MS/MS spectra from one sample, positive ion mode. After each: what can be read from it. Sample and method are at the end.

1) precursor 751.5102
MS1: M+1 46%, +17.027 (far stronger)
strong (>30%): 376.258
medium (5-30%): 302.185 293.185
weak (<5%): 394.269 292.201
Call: Best ion formula, uncertain: C42H67N6O6+. Likely class: Benzene and substituted derivatives. tR 1.6 min. CE 35.
Peak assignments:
293.185 C16H25N2O3+
302.185 C17H24N3O2+
376.258 C21H34N3O3+
394.269 C21H36N3O4+

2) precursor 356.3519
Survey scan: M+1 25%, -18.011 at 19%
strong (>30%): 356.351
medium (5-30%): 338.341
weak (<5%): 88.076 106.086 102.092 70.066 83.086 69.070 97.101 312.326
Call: Likely n-oleyldiethanolamine, CCCCCCCCC=CCCCCCCCCN(CCO)CCO or a close isomer (C22H45NO2, [M+H]+). tR 1.7 min. CE 35.
Peak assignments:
69.070 C5H9+
70.066 C4H8N+
83.086 C6H11+
88.076 C4H10NO+
97.101 C7H13+
102.092 C5H12NO+
106.086 C4H12NO2+
312.326 C20H42NO+ (C2H4O lost)
338.341 C22H44NO+ (H2O lost)
356.351 precursor
Possible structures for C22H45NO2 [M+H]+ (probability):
n-oleyldiethanolamine, CCCCCCCCC=CCCCCCCCCN(CCO)CCO 70%
something else 30%

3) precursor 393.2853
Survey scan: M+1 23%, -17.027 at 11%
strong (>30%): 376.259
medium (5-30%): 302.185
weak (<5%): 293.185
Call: Tentatively CC(C)(C)C(=O)Nc1cc(NC(=O)C(C)(C)C)cc(NC(=O)C(C)(C)C)c1 or a related isomer (C21H33N3O3, [M+NH4]+). Likely class: Benzene and substituted derivatives. tR 1.8 min. CE 35.
Peak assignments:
293.185 C16H25N2O3+
376.259 C21H34N3O3+ (NH3 lost)
Possible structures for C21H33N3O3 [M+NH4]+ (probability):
CC(C)(C)C(=O)Nc1cc(NC(=O)C(C)(C)C)cc(NC(=O)C(C)(C)C)c1 46%
N-[3,5-bis(2-methylbutanoylamino)phenyl]-2-methylbutanamide, CCC(C)C(=O)Nc1cc(NC(=O)C(C)CC)cc(NC(=O)C(C)CC)c1 5%
something else 49%

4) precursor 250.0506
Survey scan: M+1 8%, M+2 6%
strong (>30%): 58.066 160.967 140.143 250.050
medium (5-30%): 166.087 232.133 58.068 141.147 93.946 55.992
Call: Low-mass fragments fit 58.066 C3H8N+. tR 1.3 min. CE 35.

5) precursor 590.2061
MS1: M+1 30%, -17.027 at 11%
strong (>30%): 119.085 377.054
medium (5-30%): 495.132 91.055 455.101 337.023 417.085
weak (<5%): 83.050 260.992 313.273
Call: Ranked ion formulas (unconfirmed): C26H40NO10S2+ (100% of fragment height). Low-mass fragments fit 119.085 C9H11+, 91.055 C7H7+. tR 1.6 min. CE 35.

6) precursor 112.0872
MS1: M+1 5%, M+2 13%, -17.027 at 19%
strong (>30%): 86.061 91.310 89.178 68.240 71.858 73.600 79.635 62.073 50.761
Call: Ion formula C5H10N3+; adduct and structure open. A better scan would help confirm this. Much of the strong signal is not assigned to this ion. tR 0.8 min. CE 35.

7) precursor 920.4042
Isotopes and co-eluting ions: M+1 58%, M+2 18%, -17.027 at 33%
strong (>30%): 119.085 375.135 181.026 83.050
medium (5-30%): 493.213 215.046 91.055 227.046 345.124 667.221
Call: Low-mass fragments fit 119.085 C9H11+, 91.055 C7H7+. Commonly read as 91.055 (benzyl or tropylium), though other structures fit. tR 1.3 min. CE 35.

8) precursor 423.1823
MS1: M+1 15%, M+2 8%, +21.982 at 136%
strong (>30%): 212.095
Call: Best ion formula, uncertain: C14H35N2O8S2+. tR 0.9 min. CE 35.
Peak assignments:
212.095 C7H18NO4S+

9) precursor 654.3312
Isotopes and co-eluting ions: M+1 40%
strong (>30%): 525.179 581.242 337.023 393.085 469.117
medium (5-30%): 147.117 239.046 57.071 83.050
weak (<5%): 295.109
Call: Likely CC(C)(C)c1ccc(OP2(=O)OCC3(CO2)COP(=O)(Oc2ccc(C(C)(C)C)cc2C(C)(C)C)OC3)c(C(C)(C)C)c1 (C33H50O8P2, [M+NH4]+). Likely class: Organic phosphoric acids and derivatives. tR 1.5 min. CE 35.
Peak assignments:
57.071 C4H9+ (*C(C)(C)C)
83.050 C5H7O+
147.117 C11H15+
239.046 C11H12O4P+
393.085 C15H23O8P2+
469.117 C21H27O8P2+
525.179 C25H35O8P2+
581.242 C29H43O8P2+ (C4H11N lost)
Possible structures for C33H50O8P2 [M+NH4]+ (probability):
CC(C)(C)c1ccc(OP2(=O)OCC3(CO2)COP(=O)(Oc2ccc(C(C)(C)C)cc2C(C)(C)C)OC3)c(C(C)(C)C)c1 72%
something else 28%

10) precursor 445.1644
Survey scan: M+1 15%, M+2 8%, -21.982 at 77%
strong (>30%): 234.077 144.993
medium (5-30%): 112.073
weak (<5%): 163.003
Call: Best ion formula, uncertain: C14H34N2NaO8S2+. tR 1.1 min. CE 35.
Peak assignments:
112.073 C4H11NNaO+

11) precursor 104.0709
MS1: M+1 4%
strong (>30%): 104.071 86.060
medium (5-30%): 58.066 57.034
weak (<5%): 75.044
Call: Tentatively 3-aminoisobutanoic acid, CC(CN)C(=O)O or a related isomer (C4H9NO2, [M+H]+). tR 0.8 min. CE 35.
Peak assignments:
57.034 C3H5O+ (CH5NO lost)
58.066 C3H8N+ (CH2O2 lost)
75.044 C3H7O2+ (CH3N lost)
86.060 C4H8NO+ (H2O lost)
104.071 precursor
Possible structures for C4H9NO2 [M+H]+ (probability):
3-aminoisobutanoic acid, CC(CN)C(=O)O 40%
something else 60%

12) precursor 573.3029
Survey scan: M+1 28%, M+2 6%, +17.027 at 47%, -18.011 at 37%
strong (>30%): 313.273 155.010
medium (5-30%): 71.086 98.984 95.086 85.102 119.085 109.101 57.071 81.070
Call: Likely the lipid LPI 16:0 (C25H49O12P, [M+H]+). tR 1.7 min. CE 35.
Peak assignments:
57.071 C4H9+
71.086 C5H11+
81.070 C6H9+
85.102 C6H13+
95.086 C7H11+
98.984 H4O4P+
109.101 C8H13+
119.085 C9H11+
155.010 C3H8O5P+
313.273 C19H37O3+

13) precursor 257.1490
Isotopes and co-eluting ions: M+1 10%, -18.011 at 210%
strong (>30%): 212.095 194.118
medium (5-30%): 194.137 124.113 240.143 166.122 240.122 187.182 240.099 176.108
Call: Best ion formula, uncertain: C12H21N2O4+. This spectrum alone may not be enough to confirm it. tR 1.1 min. CE 35.

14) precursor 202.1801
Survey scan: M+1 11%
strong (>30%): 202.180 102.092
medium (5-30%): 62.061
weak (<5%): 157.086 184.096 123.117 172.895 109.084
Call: Tentatively 4-Hydroxy-1-(2-hydroxyethyl)-2,2,6,6-tetramethylpiperidine, CC1(C)CC(O)CC(C)(C)N1CCO or a related isomer (C11H23NO2, [M+H]+). Likely class: Piperidines. tR 1.1 min. CE 35.
Peak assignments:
62.061 C2H8NO+
102.092 C5H12NO+
123.117 C9H15+ (C2H9NO2 lost)
202.180 precursor
Possible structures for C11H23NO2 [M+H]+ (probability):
4-Hydroxy-1-(2-hydroxyethyl)-2,2,6,6-tetramethylpiperidine, CC1(C)CC(O)CC(C)(C)N1CCO 39%
1-(2-hydroxyethyl)-2,2,5,6-tetramethylpiperidin-4-ol, CC1C(O)CC(C)(C)N(CCO)C1C 4%
1-(2-hydroxyethyl)-2,2,5,5-tetramethylpiperidin-4-ol, CC1(C)CN(CCO)C(C)(C)CC1O 4%
something else 53%

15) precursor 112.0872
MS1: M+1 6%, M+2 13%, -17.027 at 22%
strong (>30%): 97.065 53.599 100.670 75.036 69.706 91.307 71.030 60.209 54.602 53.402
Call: Best ion formula, uncertain: C5H10N3+. A better scan would help confirm this. Much of the strong signal is not assigned to this ion. tR 0.4 min. CE 35.

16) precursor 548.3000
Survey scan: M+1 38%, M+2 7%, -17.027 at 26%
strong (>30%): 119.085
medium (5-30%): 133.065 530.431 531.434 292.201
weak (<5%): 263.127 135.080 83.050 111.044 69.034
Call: Ranked ion formulas (unconfirmed): C33H42NO6+ (79% of fragment height). Low-mass fragments fit 119.085 C9H11+. tR 1.6 min. CE 35.

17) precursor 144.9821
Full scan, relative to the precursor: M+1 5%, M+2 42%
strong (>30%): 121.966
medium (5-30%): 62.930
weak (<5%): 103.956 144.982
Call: Reads as inorganic or metal-containing ion. tR 1.2 min. CE 35.

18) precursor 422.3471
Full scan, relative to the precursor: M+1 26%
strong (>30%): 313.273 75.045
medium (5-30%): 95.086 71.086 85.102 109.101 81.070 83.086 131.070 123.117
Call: Tentatively [3-(2,3-dihydroxypropoxy)-2-hydroxypropyl] hexadecanoate, CCCCCCCCCCCCCCCC(=O)OCC(O)COCC(O)CO or a related isomer (C22H44O6, [M+NH4]+). Likely class: Glycerolipids. tR 1.6 min. CE 35.
Peak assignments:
71.086 C5H11+
75.045 C3H7O2+
81.070 C6H9+
83.086 C6H11+
85.102 C6H13+
95.086 C7H11+
109.101 C8H13+
123.117 C9H15+
131.070 C6H11O3+
313.273 C19H37O3+
Possible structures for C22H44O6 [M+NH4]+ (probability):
[3-(2,3-dihydroxypropoxy)-2-hydroxypropyl] hexadecanoate, CCCCCCCCCCCCCCCC(=O)OCC(O)COCC(O)CO 42%
CC(C)CCCCCCCCCCCCC(=O)OCC(O)COCC(O)CO 5%
CCCCCCCCCCCCCCCC(=O)OC(CO)COCC(O)CO (in silico) 5%
[2-(2,3-dihydroxypropoxy)-3-hydroxypropyl] hexadecanoate, CCCCCCCCCCCCCCCC(=O)OCC(CO)OCC(O)CO 4%
something else 44%

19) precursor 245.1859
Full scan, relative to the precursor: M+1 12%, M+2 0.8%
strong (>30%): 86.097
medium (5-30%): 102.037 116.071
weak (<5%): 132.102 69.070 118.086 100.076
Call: Tentatively H-Leu-Ile-OH, CCC(C)C(NC(=O)C(N)CC(C)C)C(=O)O or a related isomer (C12H24N2O3, [M+H]+). Likely class: Carboxylic acids and derivatives. tR 1.9 min. CE 35.
Peak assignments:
86.097 C5H12N+
116.071 C5H10NO2+
132.102 C6H14NO2+
Possible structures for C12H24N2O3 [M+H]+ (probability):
Isoleucylisoleucine, CCC(C)C(N)C(=O)NC(C(=O)O)C(C)CC 6%
Leucylleucine, CC(C)CC(N)C(=O)NC(CC(C)C)C(=O)O 5%
H-Leu-Ile-OH, CCC(C)C(NC(=O)C(N)CC(C)C)C(=O)O 5%
H-Ile-Leu-OH, CCC(C)C(N)C(=O)NC(CC(C)C)C(=O)O 4%
something else 80%

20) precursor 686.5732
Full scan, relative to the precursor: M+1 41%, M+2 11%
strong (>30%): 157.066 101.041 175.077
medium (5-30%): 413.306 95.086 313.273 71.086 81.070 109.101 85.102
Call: Low-mass fragments fit 109.101 C8H13+, 95.086 C7H11+, 85.102 C6H13+, 81.070 C6H9+, 71.086 C5H11+. tR 1.8 min. CE 35.

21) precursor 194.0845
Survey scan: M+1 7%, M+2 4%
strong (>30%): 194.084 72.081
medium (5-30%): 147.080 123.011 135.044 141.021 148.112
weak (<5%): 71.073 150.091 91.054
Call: Tentatively 3-[2-hydroxypropyl(methyl)amino]propane-1-sulfonic acid, CC(O)CN(C)CCCS(=O)(=O)O or a related isomer (C7H17NO4S, [M+H-H2O]+). tR 0.9 min. CE 35.
Peak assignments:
72.081 C4H10N+
123.011 C3H7O3S+ (C4H9N lost)
194.084 precursor
Possible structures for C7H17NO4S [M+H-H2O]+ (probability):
3-[2-hydroxypropyl(methyl)amino]propane-1-sulfonic acid, CC(O)CN(C)CCCS(=O)(=O)O 27%
C[N+](C)(CCO)CCCS(=O)(=O)[O-] 3%
something else 70%

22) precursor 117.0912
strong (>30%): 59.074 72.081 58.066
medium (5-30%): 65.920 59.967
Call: Best ion formula, uncertain: C6H13O2+. Much of the strong signal is not assigned to this ion. tR 1.9 min. CE 35.

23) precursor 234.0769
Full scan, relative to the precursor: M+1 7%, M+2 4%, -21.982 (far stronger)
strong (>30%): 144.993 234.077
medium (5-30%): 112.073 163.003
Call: C7H17NNaO4S+; most likely C7H17NO4S as [M+Na]+. No structure assigned. Likely class: Organic sulfonic acids and derivatives. tR 0.6 min. CE 35.
Peak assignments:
112.073 C4H11NNaO+
144.993 C3H6NaO3S+ (C4H11NO lost)
163.003 C3H8NaO4S+ (C4H9N lost)
234.077 precursor
Possible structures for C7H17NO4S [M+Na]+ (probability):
C[N+](C)(CCO)CCCS(=O)(=O)[O-] 33%
something else 67%

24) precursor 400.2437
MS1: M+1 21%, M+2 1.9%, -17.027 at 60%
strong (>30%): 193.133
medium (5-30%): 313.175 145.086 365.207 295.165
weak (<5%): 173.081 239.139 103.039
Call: Ranked ion formulas (unconfirmed): C19H34N3O6+ (96% of fragment height). The first would be C19H33N3O6 as [M+H]+. Under C19H34N3O6+: assigned ions: 365.207 C19H29N2O5+, 313.175 C15H25N2O5+, 295.165 C15H23N2O4+, 193.133 C11H17N2O+, 145.086 C7H13O3+. tR 0.9 min. CE 35.

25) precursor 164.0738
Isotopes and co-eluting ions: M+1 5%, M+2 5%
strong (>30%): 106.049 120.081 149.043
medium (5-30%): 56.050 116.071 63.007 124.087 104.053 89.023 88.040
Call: Best ion formula, uncertain: C6H14NO2S+. Much of the strong signal is not assigned to this ion. tR 1.9 min. CE 35.

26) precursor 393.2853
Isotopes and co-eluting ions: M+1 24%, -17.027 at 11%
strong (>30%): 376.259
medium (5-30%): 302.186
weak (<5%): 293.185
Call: Tentatively CC(C)(C)C(=O)Nc1cc(NC(=O)C(C)(C)C)cc(NC(=O)C(C)(C)C)c1 or a related isomer (C21H33N3O3, [M+NH4]+). Likely class: Benzene and substituted derivatives. tR 1.4 min. CE 35.
Peak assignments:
293.185 C16H25N2O3+
376.259 C21H34N3O3+ (NH3 lost)
Possible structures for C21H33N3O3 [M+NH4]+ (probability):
CC(C)(C)C(=O)Nc1cc(NC(=O)C(C)(C)C)cc(NC(=O)C(C)(C)C)c1 46%
N-[3,5-bis(2-methylbutanoylamino)phenyl]-2-methylbutanamide, CCC(C)C(=O)Nc1cc(NC(=O)C(C)CC)cc(NC(=O)C(C)CC)c1 5%
something else 49%

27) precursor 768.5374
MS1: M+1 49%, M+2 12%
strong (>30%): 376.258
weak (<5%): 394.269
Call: Likely CC(C)(C)C(=O)Nc1cc(NC(=O)C(C)(C)C)cc(NC(=O)C(C)(C)C)c1 (C21H33N3O3, [2M+NH4]+). Another ion of the same compound would help confirm this. tR 1.5 min. CE 35.
Peak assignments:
376.258 C21H34N3O3+

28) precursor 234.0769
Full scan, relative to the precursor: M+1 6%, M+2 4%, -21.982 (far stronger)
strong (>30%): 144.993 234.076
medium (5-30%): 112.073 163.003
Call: C7H17NNaO4S+; most likely C7H17NO4S as [M+Na]+. No structure assigned. Likely class: Organic sulfonic acids and derivatives. tR 1.0 min. CE 35.
Peak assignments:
112.073 C4H11NNaO+
144.993 C3H6NaO3S+ (C4H11NO lost)
163.003 C3H8NaO4S+ (C4H9N lost)
234.076 precursor
Possible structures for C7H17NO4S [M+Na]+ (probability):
C[N+](C)(CCO)CCCS(=O)(=O)[O-] 33%
something else 67%

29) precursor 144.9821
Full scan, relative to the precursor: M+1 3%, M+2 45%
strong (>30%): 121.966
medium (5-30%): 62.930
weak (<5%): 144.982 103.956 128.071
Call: Best ion formula, uncertain: C2H7ClO3P+. This spectrum alone may not be enough to confirm it. Much of the strong signal is not assigned to this ion. tR 0.6 min. CE 35.

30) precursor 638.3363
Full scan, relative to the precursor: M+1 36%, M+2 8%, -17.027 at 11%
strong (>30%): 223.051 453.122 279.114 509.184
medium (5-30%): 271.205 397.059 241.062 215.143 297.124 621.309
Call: Losses from the precursor: NH3 to 621.309. tR 1.4 min. CE 35.

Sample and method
Organism or sample type: Saccharomyces cerevisiae
MS platform: Thermo Q Exactive Orbitrap
Preparation in this study: Cells washed with ammonium acetate, extracted in 80% methanol at -80C, dried and reconstituted in 50% acetonitrile; HILIC (ZIC-pHILIC, pH 9.7) on Vanquish UHPLC with Q Exactive, polarity switching, full scan 70-1000.
Material: yeast cells
Genotype: wild type
Medium: yeast Synthetic Complete Medium
Extract: 80% methanol
Data set: A pathogenic role for histone H3 copper reductase activity in a yeast model of Friedreich’s Ataxia
